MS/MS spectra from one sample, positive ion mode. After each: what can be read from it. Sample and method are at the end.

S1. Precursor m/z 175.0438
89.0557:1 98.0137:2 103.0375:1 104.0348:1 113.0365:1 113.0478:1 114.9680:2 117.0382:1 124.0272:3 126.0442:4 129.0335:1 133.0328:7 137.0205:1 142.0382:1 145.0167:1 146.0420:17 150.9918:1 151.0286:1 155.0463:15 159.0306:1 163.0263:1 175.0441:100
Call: Precursor loses C2H2O to 133.0328. Formula: undetermined. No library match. Eluted at 2.2 min.

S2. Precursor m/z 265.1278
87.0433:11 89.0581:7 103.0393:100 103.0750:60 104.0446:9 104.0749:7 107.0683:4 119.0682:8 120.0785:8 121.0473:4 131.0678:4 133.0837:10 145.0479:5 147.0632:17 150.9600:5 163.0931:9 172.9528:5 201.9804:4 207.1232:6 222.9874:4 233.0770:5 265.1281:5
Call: Ion formula probably C11H21O7+. May be an in-source fragment. Estimated probability 0.63. Eluted at 2.2 min.
Annotated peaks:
87.0433 C4H7O2+ (loss of C7H14O5)
103.0393 C4H7O3+ (loss of C7H14O4)
103.0750 C5H11O2+ (loss of C6H10O5)
207.1232 C9H19O5+ (loss of C2H2O2)
265.1281 C11H21O7+ (precursor)

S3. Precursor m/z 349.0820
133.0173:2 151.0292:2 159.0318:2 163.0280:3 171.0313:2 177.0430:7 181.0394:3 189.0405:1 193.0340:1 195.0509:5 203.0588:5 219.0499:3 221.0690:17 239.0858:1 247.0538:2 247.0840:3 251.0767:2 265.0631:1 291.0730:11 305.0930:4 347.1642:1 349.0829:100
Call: Likely calcium adduct ion: CaC12H21O9+. Estimated probability 0.79. Eluted at 2.2 min.

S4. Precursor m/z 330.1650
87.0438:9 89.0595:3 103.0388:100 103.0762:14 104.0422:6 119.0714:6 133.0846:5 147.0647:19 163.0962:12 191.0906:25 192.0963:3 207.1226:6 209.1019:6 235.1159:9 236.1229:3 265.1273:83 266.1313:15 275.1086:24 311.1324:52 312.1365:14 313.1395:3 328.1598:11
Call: By mass alone: 103.0388 C4H7O3+, 87.0438 C4H7O2+. Formula: undetermined. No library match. Eluted at 2.2 min.

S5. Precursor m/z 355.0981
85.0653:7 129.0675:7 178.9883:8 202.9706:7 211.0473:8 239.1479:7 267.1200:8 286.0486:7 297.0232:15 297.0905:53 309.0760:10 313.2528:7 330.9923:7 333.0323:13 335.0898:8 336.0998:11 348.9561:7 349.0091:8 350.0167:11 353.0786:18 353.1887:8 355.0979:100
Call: Precursor loses HF to 335.0898. By mass alone: 85.0653 C5H9O+. Formula: undetermined. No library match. Eluted at 2.2 min.

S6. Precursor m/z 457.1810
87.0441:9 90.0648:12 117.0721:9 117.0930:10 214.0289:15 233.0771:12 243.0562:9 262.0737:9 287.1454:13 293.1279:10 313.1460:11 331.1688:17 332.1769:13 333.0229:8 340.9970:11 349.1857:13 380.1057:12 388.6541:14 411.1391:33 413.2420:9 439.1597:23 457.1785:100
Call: Precursor loses C2H6O to 411.1391. By mass alone: 87.0441 C4H7O2+. Formula: undetermined. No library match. Eluted at 2.3 min.

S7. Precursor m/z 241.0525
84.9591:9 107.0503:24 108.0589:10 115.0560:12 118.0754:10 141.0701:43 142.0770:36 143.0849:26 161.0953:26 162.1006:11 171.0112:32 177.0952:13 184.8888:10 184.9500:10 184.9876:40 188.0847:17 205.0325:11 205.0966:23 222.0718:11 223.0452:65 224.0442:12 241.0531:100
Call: Precursor loses SO3 to 161.0953. By mass alone: 143.0849 C11H11+. Formula: undetermined. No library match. Eluted at 2.3 min.

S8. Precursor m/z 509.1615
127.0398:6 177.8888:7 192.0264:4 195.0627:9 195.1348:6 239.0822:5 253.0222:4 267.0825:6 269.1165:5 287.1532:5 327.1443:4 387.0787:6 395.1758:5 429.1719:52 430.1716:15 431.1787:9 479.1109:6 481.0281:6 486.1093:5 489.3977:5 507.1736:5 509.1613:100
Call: Ion formula probably C22H30NaO12+. A better scan would help confirm this. Eluted at 2.3 min.

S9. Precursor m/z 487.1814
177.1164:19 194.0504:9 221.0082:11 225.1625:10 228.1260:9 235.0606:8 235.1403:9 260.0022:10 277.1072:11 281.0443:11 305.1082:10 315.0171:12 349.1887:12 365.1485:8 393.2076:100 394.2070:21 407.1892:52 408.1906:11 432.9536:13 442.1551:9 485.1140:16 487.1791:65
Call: Ion formula probably C22H31O12+. This ion alone may not settle the call. Some main peaks are unassigned, so the spectrum may be mixed. Eluted at 2.3 min.

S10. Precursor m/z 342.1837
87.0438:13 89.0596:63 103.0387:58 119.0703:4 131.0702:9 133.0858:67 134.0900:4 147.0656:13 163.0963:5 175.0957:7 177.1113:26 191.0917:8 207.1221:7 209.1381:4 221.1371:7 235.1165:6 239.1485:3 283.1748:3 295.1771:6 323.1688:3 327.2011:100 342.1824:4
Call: Likely magnesium adduct ion: MgC18H28N3S+. Estimated probability 0.64. Eluted at 2.4 min.

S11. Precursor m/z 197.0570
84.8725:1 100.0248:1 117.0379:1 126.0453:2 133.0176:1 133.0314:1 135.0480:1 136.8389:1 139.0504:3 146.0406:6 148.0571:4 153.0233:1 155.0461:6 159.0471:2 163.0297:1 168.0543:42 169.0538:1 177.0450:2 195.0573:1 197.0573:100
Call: Ion formula probably C11H10NaO2+. This ion alone may not settle the call. Estimated probability 0.74. Eluted at 2.4 min.
Annotated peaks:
155.0461 C9H8NaO+ (loss of C2H2O)
168.0543 C10H9NaO+•
197.0573 C11H10NaO2+ (precursor)

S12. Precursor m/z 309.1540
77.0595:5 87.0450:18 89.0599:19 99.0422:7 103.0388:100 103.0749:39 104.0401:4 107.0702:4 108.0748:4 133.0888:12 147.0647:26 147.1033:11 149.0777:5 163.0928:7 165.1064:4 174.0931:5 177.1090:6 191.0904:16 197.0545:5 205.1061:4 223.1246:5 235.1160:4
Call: Ion formula probably C13H25O8+. Estimated probability 0.79. Eluted at 2.4 min.
Annotated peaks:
77.0595 C3H9O2+
89.0599 C4H9O2+
103.0388 C4H7O3+
103.0749 C5H11O2+
107.0702 C4H11O3+
147.0647 C6H11O4+ (loss of C7H14O4)
191.0904 C8H15O5+ (loss of C5H10O3)
205.1061 C9H17O5+ (loss of C4H8O3)
235.1160 C10H19O6+ (loss of C3H6O2)

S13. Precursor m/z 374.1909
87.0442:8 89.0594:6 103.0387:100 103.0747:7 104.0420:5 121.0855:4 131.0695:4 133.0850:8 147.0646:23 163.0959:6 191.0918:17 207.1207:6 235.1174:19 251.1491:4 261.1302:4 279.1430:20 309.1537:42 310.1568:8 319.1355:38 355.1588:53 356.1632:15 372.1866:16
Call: By mass alone: 103.0387 C4H7O3+, 89.0594 C4H9O2+, 87.0442 C4H7O2+. Formula: undetermined. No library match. Eluted at 2.4 min.

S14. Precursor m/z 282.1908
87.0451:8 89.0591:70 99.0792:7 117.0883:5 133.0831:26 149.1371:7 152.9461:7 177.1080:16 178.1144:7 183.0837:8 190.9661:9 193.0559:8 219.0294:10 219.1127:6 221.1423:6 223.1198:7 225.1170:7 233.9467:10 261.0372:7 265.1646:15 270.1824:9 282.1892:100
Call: Ion formula probably C12H28NO6+. Eluted at 2.4 min.

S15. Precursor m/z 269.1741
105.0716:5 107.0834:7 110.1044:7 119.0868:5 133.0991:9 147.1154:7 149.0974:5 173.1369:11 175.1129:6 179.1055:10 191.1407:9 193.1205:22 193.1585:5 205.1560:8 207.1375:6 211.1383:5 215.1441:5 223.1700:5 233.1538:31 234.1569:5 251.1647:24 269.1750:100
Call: The ion is C15H25O4+. A better scan would help confirm this. Eluted at 2.5 min.

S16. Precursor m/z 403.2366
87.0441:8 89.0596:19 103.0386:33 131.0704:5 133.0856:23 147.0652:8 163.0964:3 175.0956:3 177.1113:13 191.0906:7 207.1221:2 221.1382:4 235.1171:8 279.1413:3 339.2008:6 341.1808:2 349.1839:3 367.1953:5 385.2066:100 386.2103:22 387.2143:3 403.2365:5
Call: Likely magnesium adduct ion: MgC14H36N4O6Na+. Estimated probability 0.73. Eluted at 2.5 min.

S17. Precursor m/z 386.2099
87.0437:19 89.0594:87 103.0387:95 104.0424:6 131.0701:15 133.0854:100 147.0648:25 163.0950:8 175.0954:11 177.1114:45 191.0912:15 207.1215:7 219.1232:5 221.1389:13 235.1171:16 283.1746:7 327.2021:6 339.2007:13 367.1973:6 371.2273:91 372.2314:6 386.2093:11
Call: Likely magnesium adduct ion: MgC13H34N2O9+. Estimated probability 0.74. Eluted at 2.5 min.

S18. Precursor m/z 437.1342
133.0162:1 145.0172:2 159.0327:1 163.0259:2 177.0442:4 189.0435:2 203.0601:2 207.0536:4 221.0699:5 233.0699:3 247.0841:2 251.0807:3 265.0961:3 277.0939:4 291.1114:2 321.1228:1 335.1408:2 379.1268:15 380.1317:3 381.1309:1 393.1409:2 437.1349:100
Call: Reads as metal adduct ion. Estimated probability 0.59. Eluted at 2.5 min.

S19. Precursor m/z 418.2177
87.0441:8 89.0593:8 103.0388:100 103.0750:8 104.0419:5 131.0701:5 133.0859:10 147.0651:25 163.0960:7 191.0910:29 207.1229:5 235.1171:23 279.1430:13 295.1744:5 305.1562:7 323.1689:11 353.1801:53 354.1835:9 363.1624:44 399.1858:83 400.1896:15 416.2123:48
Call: By mass alone: 103.0388 C4H7O3+, 89.0593 C4H9O2+, 87.0441 C4H7O2+. Formula: undetermined. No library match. Eluted at 2.6 min.

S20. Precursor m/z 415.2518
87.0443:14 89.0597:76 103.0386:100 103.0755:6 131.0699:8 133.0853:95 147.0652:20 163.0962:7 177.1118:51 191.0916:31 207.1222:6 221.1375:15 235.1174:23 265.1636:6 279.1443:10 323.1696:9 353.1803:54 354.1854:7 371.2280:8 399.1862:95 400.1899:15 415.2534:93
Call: Likely Nonaethylene glycol, OCCOCCOCCOCCOCCOCCOCCOCCOCCO (C18H38O10, [M+H]+). Likely class: Organooxygen compounds. A better scan would help confirm this. Estimated probability 0.86. Eluted at 2.6 min.
Annotated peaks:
87.0443 C4H7O2+
89.0597 C4H9O2+ (piece *CCOCCO)
103.0386 C4H7O3+
103.0755 C5H11O2+
131.0699 C6H11O3+
133.0853 C6H13O3+ (piece *CCOCCOCCO)
147.0652 C6H11O4+
163.0962 C7H15O4+ (piece *COCCOCCOCCO)
177.1118 C8H17O4+ (piece *CCOCCOCCOCCO)
191.0916 C8H15O5+
207.1222 C9H19O5+ (piece *COCCOCCOCCOCCO)
221.1375 C10H21O5+ (piece *CCOCCOCCOCCOCCO)
265.1636 C12H25O6+ (piece *CCOCCOCCOCCOCCOCCO)
353.1803 C15H29O9+ (loss of C3H10O)
371.2280 C16H35O9+ (loss of C2H4O)
415.2534 C18H39O10+ (precursor)
Candidates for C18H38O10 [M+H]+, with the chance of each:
Nonaethylene glycol, OCCOCCOCCOCCOCCOCCOCCOCCOCCO 86%
not listed 14%

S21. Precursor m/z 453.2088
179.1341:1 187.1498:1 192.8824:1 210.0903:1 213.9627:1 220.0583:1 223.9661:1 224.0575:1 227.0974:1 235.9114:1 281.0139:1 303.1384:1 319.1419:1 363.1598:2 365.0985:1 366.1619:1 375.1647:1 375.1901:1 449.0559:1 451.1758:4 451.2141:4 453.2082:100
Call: Ion formula probably C24H31F2O6+. A better scan would help confirm this. Eluted at 2.6 min.

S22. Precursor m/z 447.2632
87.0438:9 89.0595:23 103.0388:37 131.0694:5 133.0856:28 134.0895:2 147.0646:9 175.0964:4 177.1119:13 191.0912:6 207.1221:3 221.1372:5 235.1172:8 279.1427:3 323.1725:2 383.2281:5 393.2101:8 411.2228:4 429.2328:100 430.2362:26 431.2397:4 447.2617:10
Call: By mass alone: 103.0388 C4H7O3+, 89.0595 C4H9O2+, 87.0438 C4H7O2+. Formula: undetermined. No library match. Eluted at 2.6 min.

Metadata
Organism or sample type: Homo sapiens
Instrument: maXis
Study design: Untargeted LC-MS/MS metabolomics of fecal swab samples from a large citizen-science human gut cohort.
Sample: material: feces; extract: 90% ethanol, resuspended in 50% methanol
Project: AmericanGut3K dataset
